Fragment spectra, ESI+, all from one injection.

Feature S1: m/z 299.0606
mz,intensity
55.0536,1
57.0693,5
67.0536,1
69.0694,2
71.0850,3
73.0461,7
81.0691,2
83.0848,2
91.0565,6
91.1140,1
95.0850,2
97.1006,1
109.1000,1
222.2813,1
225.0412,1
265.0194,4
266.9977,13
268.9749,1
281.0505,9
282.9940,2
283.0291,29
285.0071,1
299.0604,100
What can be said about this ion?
By mass alone: 95.0850 C7H11+, 83.0848 C6H11+, 81.0691 C6H9+, 71.0850 C5H11+, 69.0694 C5H9+, 57.0693 C4H9+. Formula: undetermined. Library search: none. It comes off at 0.8 min.

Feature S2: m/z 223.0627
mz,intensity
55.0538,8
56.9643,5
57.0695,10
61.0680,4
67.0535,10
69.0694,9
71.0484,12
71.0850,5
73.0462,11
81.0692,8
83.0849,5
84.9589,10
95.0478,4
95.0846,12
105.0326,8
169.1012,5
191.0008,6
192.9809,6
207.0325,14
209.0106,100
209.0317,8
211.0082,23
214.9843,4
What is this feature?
By mass alone: 95.0846 C7H11+, 81.0692 C6H9+, 71.0850 C5H11+, 71.0484 C4H7O+, 69.0694 C5H9+, 67.0535 C5H7+, 57.0695 C4H9+, 55.0538 C4H7+. Formula: undetermined. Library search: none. It comes off at 0.8 min.

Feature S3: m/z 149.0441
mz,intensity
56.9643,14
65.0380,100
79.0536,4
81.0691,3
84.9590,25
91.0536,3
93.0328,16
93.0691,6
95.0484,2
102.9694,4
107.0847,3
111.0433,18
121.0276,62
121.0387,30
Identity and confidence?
By mass alone: 111.0433 C6H7O2+. Formula: undetermined. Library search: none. It comes off at 0.8 min.

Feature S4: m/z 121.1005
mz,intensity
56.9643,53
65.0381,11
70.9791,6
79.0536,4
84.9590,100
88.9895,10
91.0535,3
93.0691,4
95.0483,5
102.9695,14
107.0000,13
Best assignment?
Ion formula C9H13+; adduct and structure open. Possibly formed in the source. Some main peaks are unassigned, so the spectrum may be mixed. It comes off at 0.8 min.

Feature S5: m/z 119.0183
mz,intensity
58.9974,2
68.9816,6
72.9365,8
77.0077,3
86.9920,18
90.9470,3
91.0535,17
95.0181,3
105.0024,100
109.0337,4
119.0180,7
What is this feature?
Likely magnesium adduct ion: MgC2H7O4+. Confidence 0.87. It comes off at 0.8 min.

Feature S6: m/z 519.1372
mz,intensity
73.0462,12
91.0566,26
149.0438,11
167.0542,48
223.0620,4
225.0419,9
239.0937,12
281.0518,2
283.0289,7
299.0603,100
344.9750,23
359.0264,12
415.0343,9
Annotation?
Reads as siloxane background ion. Confidence 0.95. It comes off at 0.8 min.

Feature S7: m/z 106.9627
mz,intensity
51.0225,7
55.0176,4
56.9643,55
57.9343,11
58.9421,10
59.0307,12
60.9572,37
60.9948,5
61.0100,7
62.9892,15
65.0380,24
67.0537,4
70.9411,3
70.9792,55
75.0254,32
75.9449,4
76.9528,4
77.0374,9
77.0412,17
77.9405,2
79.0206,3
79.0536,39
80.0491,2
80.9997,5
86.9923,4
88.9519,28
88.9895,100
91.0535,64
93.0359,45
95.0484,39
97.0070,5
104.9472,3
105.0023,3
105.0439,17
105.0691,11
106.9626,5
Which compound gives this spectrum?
Neutral losses: H2O to 88.9519, CH2O2 to 60.9572. Formula: undetermined. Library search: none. It comes off at 0.8 min.

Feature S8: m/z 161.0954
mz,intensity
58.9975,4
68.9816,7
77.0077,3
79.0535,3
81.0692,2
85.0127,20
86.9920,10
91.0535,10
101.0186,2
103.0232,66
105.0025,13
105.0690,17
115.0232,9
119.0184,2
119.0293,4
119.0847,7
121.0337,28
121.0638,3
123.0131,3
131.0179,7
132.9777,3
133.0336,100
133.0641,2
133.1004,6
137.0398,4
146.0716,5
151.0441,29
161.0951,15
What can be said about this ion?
Ion formula C11H13O+; adduct and structure open. This scan alone may not settle the call. Some main peaks are unassigned, so the spectrum may be mixed. It comes off at 0.8 min.

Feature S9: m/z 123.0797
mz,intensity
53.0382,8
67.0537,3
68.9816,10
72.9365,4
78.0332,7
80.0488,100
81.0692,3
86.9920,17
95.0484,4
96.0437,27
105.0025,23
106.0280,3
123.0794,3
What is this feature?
Ion formula C8H11O+; adduct and structure open. Possibly formed in the source. Some main peaks are unassigned, so the spectrum may be mixed. It comes off at 0.8 min.

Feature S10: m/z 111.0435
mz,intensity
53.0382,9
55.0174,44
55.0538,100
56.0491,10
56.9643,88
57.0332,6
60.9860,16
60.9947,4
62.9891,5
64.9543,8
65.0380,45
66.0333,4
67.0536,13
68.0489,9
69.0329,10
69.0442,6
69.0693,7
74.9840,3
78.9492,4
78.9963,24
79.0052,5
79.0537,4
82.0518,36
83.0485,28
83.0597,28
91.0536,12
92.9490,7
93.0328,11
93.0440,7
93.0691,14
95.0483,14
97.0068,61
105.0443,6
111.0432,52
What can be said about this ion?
Likely formula C6H6O2 ([M+H]+, ion C6H7O2+). It comes off at 0.8 min.

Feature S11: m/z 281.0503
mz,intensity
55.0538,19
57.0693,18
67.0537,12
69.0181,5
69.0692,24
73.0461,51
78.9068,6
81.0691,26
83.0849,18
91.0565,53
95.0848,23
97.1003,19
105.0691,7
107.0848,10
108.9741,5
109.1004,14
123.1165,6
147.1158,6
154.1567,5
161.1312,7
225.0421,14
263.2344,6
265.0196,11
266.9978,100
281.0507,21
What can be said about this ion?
Reads as siloxane background ion. Confidence 0.95. It comes off at 0.8 min.

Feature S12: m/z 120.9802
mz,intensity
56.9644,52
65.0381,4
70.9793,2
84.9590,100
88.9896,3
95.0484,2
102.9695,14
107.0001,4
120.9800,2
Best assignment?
Likely calcium adduct ion: CaCH5O4+. Confidence 0.56. It comes off at 0.8 min.

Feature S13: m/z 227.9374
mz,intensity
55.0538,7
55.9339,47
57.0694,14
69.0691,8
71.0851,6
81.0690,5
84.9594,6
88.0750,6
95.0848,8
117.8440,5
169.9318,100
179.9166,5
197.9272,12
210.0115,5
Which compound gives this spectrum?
Reads as inorganic or metal-containing ion. Confidence 0.80. It comes off at 0.8 min.

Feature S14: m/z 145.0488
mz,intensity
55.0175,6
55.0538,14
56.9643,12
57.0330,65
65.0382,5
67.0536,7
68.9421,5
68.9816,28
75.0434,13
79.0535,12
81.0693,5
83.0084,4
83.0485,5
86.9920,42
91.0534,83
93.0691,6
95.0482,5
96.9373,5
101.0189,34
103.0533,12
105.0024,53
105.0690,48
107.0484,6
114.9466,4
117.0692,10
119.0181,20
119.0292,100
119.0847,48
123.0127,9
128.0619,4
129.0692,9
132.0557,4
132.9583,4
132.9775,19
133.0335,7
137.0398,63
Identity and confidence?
Tentative composition C6H9O4+. This ion alone may not settle the call. Some main peaks are unassigned, so the spectrum may be mixed. It comes off at 0.8 min.

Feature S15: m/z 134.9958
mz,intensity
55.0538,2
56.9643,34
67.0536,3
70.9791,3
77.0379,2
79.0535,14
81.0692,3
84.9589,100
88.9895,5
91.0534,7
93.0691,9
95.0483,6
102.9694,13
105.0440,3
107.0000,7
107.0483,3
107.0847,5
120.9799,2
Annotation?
Likely calcium adduct ion: CaC2H7O4+. Confidence 0.78. It comes off at 0.8 min.

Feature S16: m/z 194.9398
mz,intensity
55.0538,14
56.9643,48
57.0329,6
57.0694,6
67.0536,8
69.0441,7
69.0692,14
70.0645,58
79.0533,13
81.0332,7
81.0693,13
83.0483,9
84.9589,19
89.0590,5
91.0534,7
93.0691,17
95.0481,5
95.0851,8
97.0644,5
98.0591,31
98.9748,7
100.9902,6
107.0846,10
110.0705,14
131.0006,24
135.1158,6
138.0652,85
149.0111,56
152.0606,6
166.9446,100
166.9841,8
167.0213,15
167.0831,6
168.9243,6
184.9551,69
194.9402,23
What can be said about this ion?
Neutral losses: CO to 166.9446. Formula: undetermined. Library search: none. It comes off at 0.8 min.

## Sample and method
Organism or sample type: Homo sapiens
Instrument: Orbitrap Fusion Lumos
Study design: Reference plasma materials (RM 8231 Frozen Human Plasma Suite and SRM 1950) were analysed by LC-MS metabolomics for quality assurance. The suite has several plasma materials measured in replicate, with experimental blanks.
Extract: cold ethanol protein precipitation
Material: plasma (NIST RM 8231 suite)
Method: C18 HSS T3, positive mode
Group: suite 1 material B
Dataset: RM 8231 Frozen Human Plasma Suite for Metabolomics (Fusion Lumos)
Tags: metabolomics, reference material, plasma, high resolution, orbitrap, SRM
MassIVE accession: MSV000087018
